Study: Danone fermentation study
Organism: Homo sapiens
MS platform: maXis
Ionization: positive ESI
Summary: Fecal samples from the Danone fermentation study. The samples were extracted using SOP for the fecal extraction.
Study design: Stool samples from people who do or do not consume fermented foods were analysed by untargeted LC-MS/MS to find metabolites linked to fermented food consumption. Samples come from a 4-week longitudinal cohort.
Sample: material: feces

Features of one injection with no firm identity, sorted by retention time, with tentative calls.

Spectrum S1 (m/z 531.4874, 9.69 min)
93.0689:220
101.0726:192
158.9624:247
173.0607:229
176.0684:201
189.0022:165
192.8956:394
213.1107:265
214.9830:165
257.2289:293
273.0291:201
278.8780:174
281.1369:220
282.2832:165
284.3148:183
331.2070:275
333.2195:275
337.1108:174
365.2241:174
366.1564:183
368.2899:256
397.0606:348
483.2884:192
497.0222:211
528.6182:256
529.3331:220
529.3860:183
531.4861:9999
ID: Tentative composition C32H64N2NaO2+. Another ion of the same compound would help confirm this.

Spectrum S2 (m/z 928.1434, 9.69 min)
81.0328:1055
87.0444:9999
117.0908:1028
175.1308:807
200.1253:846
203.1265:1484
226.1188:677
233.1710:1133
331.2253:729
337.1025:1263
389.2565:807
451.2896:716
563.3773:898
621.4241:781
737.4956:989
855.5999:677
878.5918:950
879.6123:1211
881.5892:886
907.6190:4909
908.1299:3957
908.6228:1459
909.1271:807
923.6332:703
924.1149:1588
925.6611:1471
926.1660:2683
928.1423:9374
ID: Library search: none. No formula scored well. By mass alone: 117.0908 C6H13O2+, 87.0444 C4H7O2+.

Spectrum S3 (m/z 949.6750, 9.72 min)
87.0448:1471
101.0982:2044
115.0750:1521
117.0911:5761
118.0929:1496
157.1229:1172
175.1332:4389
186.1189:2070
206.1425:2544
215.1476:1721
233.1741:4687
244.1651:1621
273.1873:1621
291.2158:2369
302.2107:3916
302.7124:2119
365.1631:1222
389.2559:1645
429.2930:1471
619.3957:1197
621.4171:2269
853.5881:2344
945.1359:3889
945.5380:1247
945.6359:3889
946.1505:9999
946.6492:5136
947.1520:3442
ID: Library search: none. No formula scored well. By mass alone: 117.0911 C6H13O2+, 115.0750 C6H11O2+.

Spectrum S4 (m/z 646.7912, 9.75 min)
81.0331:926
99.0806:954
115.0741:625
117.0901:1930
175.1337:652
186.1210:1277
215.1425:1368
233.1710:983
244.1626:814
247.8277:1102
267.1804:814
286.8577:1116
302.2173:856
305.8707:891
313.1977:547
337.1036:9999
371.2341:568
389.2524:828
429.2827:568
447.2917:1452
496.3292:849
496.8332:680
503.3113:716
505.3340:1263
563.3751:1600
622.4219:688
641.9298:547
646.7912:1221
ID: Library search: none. No formula scored well. By mass alone: 99.0806 C6H11O+, 81.0331 C5H5O+.

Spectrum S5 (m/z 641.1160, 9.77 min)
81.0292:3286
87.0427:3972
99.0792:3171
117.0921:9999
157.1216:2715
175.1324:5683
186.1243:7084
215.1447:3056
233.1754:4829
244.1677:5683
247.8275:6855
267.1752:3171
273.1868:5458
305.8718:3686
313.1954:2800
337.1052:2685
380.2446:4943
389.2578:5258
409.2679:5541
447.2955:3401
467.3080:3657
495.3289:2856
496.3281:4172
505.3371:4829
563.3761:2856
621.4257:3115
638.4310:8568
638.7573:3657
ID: Tentative composition C30H25O16+. This scan alone may not settle the call. Much of the strong signal is not assigned to this ion.

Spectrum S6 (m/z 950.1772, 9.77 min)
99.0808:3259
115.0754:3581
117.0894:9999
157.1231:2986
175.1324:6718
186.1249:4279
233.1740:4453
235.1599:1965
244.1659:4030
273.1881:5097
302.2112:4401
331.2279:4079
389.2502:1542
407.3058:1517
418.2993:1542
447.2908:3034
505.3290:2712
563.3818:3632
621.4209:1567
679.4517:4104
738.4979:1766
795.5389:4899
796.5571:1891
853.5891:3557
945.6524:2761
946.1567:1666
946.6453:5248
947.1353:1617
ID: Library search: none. No formula scored well. By mass alone: 115.0754 C6H11O2+, 99.0808 C6H11O+.

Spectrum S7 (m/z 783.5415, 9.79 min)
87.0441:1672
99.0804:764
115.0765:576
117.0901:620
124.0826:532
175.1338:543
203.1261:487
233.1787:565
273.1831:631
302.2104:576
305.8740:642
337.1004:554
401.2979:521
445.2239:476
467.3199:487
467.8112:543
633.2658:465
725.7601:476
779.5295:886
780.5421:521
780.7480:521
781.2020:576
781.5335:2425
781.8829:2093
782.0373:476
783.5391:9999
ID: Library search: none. No formula scored well. By mass alone: 99.0804 C6H11O+, 87.0441 C4H7O2+.

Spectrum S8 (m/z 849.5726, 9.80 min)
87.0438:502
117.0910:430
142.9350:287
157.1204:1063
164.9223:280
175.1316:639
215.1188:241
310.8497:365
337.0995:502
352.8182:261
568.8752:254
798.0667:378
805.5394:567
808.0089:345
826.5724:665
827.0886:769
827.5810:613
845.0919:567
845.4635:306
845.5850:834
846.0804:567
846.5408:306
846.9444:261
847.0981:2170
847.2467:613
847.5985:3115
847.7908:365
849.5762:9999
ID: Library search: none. No formula scored well. By mass alone: 117.0910 C6H13O2+, 87.0438 C4H7O2+.

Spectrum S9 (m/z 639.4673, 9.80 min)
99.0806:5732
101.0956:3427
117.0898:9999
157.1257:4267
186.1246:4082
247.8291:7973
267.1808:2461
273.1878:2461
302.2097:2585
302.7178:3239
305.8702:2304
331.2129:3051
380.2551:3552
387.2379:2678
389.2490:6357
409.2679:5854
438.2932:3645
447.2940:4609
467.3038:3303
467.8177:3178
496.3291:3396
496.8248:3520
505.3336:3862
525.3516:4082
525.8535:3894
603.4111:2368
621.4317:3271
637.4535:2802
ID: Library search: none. No formula scored well. By mass alone: 101.0956 C6H13O+, 99.0806 C6H11O+.

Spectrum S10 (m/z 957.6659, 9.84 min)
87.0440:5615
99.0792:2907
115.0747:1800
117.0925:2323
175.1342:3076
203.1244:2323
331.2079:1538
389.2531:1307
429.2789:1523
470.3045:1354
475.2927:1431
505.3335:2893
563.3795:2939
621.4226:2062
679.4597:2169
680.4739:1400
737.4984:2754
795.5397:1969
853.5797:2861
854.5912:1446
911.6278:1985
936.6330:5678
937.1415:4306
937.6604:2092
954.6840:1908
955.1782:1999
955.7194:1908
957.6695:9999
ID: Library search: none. No formula scored well. Neutral losses: HF to 937.6604. By mass alone: 87.0440 C4H7O2+.

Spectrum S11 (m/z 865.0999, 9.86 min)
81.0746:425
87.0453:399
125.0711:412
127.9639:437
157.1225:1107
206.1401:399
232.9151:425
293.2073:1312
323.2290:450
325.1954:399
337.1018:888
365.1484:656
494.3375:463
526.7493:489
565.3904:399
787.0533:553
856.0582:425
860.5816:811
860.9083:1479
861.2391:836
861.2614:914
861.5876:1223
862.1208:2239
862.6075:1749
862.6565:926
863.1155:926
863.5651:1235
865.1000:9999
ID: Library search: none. No formula scored well. Neutral losses: C6H6 to 787.0533. By mass alone: 157.1225 C9H17O2+, 125.0711 C6H9N2O+.

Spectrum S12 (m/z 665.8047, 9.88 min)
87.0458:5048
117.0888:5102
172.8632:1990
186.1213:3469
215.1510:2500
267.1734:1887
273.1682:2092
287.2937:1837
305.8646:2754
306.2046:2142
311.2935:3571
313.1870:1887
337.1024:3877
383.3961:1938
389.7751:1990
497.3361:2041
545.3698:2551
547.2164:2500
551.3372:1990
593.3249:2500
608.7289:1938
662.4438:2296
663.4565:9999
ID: Reads as inorganic or metal-containing ion. This scan alone may not settle the call.

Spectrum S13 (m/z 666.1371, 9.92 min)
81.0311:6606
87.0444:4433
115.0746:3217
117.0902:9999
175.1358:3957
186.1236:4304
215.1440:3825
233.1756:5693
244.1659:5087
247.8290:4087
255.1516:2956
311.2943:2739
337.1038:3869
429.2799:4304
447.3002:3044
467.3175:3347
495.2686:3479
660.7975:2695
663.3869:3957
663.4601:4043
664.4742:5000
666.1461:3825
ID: Reads as inorganic or metal-containing ion. This scan alone may not settle the call.

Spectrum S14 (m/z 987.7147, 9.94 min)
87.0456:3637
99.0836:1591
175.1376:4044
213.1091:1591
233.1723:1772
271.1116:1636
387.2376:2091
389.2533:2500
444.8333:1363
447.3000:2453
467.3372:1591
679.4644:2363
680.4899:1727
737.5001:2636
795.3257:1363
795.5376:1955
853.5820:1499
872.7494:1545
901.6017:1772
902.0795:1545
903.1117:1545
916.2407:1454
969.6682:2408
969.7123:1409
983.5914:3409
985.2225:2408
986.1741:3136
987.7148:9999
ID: Tentative composition C57H100N2O9P+.

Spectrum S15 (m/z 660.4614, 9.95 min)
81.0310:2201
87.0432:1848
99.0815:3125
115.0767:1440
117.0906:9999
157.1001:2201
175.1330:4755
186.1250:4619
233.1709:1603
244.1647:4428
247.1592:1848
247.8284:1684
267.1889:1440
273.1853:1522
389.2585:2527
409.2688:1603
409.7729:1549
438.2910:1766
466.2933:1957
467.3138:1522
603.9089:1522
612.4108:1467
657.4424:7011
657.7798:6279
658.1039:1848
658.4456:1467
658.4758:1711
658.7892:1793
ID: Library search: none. No formula scored well. By mass alone: 157.1001 C12H13+, 117.0906 C6H13O2+, 87.0432 C4H7O2+.

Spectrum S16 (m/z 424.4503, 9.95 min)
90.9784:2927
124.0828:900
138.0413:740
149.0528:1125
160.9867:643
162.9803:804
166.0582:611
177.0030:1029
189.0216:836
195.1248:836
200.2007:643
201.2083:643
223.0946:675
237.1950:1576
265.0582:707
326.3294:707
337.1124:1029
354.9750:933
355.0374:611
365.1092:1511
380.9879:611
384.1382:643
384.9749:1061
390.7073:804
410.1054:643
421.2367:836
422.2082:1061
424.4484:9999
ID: Tentative composition C28H58NO+. This scan alone may not settle the call. Much of the strong signal is not assigned to this ion.

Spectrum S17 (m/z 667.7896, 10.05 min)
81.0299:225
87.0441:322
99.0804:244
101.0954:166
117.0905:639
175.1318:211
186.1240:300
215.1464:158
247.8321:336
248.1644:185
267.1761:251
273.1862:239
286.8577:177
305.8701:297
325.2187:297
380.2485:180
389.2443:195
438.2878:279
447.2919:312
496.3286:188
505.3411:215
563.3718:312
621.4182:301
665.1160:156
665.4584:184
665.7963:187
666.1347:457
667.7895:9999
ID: Reads as inorganic or metal-containing ion. This scan alone may not settle the call.

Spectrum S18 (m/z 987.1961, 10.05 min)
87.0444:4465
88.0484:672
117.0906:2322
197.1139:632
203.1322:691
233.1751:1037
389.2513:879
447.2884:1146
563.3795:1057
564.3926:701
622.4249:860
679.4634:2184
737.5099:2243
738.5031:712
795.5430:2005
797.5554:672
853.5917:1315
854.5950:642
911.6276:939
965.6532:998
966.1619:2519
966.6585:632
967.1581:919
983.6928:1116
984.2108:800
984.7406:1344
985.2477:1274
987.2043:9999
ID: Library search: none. No formula scored well. By mass alone: 117.0906 C6H13O2+, 87.0444 C4H7O2+.

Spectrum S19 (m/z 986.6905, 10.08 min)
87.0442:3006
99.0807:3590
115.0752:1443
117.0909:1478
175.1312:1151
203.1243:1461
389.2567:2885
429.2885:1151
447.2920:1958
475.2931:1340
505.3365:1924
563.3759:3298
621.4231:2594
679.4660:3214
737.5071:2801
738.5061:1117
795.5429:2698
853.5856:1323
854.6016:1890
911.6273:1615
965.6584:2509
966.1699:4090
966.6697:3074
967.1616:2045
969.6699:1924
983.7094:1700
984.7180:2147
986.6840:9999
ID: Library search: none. No formula scored well. By mass alone: 117.0909 C6H13O2+, 115.0752 C6H11O2+, 99.0807 C6H11O+, 87.0442 C4H7O2+.
